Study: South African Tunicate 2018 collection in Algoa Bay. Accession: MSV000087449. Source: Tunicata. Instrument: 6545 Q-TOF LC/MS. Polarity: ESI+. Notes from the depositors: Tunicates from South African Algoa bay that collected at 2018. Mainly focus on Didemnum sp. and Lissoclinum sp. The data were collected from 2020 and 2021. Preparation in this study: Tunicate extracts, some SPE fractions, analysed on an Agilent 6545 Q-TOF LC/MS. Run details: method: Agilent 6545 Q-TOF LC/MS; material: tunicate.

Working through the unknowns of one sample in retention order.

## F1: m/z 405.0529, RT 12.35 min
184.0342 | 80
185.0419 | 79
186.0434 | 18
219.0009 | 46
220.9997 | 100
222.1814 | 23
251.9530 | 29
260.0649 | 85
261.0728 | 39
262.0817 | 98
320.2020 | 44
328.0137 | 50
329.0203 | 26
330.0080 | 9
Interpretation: Ion formula probably C24H18ClS2+. This scan alone may not settle the call.
Peak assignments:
328.0137 = C18H13ClS2+•
262.0817 = C18H14S+•
261.0728 = C18H13S+
260.0649 = C18H12S+•
185.0419 = C12H9S+
184.0342 = C12H8S+•

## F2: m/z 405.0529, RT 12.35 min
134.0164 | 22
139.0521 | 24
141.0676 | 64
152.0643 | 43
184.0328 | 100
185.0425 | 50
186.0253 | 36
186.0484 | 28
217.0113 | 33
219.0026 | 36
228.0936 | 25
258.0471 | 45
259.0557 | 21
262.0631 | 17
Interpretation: Ion formula probably C24H18ClS2+.

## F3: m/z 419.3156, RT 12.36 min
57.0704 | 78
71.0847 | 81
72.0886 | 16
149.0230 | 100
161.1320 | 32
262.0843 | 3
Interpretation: Formula candidates: C26H43O4+, score 0.88. The first would be C26H42O4 as [M+H]+. Assuming C26H43O4+: fragments: 161.1320 C12H17+, 149.0230 C8H5O3+, 71.0847 C5H11+, 57.0704 C4H9+. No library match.

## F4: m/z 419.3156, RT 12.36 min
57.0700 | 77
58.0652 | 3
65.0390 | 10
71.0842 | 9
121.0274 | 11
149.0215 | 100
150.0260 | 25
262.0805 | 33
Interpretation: Composition C26H43O4+; not identified further. This scan alone may not settle the call. Some main peaks are unassigned, so the spectrum may be mixed.

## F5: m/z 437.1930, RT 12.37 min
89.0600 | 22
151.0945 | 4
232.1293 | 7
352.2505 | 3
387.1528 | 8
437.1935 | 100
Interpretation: Ion formula probably C24H30NaO6+. This scan alone may not settle the call.

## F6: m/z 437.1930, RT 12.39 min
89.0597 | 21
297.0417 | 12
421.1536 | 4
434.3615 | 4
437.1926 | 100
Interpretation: Ion formula probably C24H30NaO6+. This scan alone may not settle the call.

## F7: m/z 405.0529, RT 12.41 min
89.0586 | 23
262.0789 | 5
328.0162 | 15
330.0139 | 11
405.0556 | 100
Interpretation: Ion formula probably C24H18ClS2+. This scan alone may not settle the call.

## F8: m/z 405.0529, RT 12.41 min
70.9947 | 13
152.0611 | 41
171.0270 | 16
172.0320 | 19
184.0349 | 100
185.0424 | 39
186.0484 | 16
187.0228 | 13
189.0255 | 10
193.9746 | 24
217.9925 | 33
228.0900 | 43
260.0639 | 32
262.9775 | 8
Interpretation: Ion formula probably C24H18ClS2+. This scan alone may not settle the call.
Peak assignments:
260.0639 = C18H12S+•
185.0424 = C12H9S+
184.0349 = C12H8S+•
171.0270 = C11H7S+
152.0611 = C12H8+•
70.9947 = C3H3S+

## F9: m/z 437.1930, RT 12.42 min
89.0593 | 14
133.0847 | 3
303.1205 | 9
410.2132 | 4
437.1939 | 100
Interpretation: Ion formula probably C24H30NaO6+.
Peak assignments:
437.1939 = C24H30NaO6+ (precursor)
303.1205 = C15H20NaO5+

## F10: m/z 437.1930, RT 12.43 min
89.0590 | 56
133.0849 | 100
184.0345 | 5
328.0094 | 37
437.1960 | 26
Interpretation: Ion formula probably C24H30NaO6+. This scan alone may not settle the call.

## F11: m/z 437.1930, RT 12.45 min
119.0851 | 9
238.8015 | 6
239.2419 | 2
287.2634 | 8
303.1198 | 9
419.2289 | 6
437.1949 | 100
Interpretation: Ion formula probably C24H30NaO6+.

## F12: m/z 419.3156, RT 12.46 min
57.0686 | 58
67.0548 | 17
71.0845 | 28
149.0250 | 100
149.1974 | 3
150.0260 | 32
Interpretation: Composition C26H43O4+; not identified further. This scan alone may not settle the call. Some main peaks are unassigned, so the spectrum may be mixed.

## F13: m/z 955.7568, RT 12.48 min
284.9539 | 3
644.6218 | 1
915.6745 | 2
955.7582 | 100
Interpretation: Ion formula probably C57H104NaO9+. This scan alone may not settle the call.

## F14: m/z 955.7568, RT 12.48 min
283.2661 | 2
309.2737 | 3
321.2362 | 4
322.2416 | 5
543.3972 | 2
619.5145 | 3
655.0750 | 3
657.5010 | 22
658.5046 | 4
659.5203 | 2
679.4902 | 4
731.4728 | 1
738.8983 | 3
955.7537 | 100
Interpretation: Ion formula probably C57H104NaO9+.

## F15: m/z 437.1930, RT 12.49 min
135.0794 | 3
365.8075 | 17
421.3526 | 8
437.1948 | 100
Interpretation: Ion formula probably C24H30NaO6+. This scan alone may not settle the call.

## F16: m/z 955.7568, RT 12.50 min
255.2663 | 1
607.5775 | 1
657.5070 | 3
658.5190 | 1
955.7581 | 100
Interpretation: Ion formula probably C57H104NaO9+.
Peak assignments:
955.7581 = C57H104NaO9+ (precursor)
658.5190 = C41H70O6+•

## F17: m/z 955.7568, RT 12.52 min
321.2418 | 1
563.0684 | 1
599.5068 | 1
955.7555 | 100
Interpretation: Ion formula probably C57H104NaO9+. This scan alone may not settle the call.

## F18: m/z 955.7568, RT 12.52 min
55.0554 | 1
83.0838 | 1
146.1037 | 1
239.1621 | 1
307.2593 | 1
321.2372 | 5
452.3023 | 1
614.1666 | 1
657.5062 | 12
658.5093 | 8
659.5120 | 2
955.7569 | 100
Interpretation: Ion formula probably C57H104NaO9+. This scan alone may not settle the call.

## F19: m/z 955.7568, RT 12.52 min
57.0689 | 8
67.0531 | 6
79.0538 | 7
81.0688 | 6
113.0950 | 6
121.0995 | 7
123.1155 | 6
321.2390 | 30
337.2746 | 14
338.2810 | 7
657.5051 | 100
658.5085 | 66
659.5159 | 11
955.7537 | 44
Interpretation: Ion formula probably C57H104NaO9+.
Peak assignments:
955.7537 = C57H104NaO9+ (precursor)
337.2746 = C21H37O3+
321.2390 = C18H34NaO3+
81.0688 = C6H9+
79.0538 = C6H7+
57.0689 = C4H9+

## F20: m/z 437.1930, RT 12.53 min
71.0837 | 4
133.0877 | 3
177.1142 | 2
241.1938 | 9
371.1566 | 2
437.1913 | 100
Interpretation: Ion formula probably C24H30NaO6+. This scan alone may not settle the call.

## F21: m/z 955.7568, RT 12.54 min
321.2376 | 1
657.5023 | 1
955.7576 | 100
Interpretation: Composition C57H104NaO9+; not identified further. This scan alone may not settle the call.

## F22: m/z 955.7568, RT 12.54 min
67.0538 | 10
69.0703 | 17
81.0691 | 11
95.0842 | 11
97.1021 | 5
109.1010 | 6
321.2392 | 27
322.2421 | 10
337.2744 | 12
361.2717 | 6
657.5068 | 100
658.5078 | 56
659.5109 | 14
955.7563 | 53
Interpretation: Ion formula probably C57H104NaO9+.
Peak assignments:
955.7563 = C57H104NaO9+ (precursor)
337.2744 = C21H37O3+
321.2392 = C18H34NaO3+
109.1010 = C8H13+
97.1021 = C7H13+
81.0691 = C6H9+
69.0703 = C5H9+
67.0538 = C5H7+

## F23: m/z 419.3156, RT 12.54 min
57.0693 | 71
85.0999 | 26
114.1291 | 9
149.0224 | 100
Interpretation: Likely formula C26H42O4 ([M+H]+, ion C26H43O4+). Likely class: Benzene and substituted derivatives.
Ranked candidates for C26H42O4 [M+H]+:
Diisononyl phthalate, CC(C)CCCCCCOC(=O)c1ccccc1C(=O)OCCCCCCC(C)C, p=32%
Octyl decyl phthalate, CCCCCCCCCCOC(=O)c1ccccc1C(=O)OCCCCCCCC, p=6%
Dinonyl phthalate, CCCCCCCCCOC(=O)c1ccccc1C(=O)OCCCCCCCCC, p=5%
not listed, p=57%
Peak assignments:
149.0224 = C8H5O3+
57.0693 = C4H9+

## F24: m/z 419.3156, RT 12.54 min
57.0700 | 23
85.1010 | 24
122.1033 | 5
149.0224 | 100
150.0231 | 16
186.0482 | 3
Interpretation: Formula candidates: C26H43O4+, score 0.80. The first would be C26H42O4 as [M+H]+. Assuming C26H43O4+: fragment formulas: 149.0224 C8H5O3+, 85.1010 C6H13+, 57.0700 C4H9+. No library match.

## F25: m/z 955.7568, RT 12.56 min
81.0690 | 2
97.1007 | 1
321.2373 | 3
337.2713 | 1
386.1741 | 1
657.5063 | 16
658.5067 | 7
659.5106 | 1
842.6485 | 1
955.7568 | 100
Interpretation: Ion formula probably C57H104NaO9+.
Peak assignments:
955.7568 = C57H104NaO9+ (precursor)
337.2713 = C19H38NaO3+
81.0690 = C6H9+

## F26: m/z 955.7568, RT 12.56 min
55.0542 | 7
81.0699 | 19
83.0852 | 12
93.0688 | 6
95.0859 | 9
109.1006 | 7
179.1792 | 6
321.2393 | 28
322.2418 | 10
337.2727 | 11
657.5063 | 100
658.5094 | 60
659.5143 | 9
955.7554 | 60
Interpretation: Ion formula probably C57H104NaO9+.
Peak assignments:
955.7554 = C57H104NaO9+ (precursor)
321.2393 = C18H34NaO3+
179.1792 = C13H23+
109.1006 = C8H13+
95.0859 = C7H11+
83.0852 = C6H11+
81.0699 = C6H9+
55.0542 = C4H7+

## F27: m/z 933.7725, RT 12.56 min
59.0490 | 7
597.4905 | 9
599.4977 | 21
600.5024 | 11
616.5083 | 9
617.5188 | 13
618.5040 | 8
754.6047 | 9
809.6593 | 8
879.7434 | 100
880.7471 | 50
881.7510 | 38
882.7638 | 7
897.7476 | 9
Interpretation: Ion formula probably C57H105O9+.
Peak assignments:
879.7434 = C57H99O6+
59.0490 = C3H7O+

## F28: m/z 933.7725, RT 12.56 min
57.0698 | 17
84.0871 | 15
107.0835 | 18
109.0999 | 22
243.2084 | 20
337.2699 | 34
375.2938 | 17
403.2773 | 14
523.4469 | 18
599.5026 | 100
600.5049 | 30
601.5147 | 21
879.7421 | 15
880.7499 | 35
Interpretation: Ion formula probably C57H105O9+.

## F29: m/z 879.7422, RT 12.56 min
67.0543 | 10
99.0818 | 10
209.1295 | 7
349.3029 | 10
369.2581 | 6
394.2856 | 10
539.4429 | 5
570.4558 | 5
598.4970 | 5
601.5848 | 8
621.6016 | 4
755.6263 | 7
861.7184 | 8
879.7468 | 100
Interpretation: Composition C57H99O6+; not identified further. This scan alone may not settle the call.
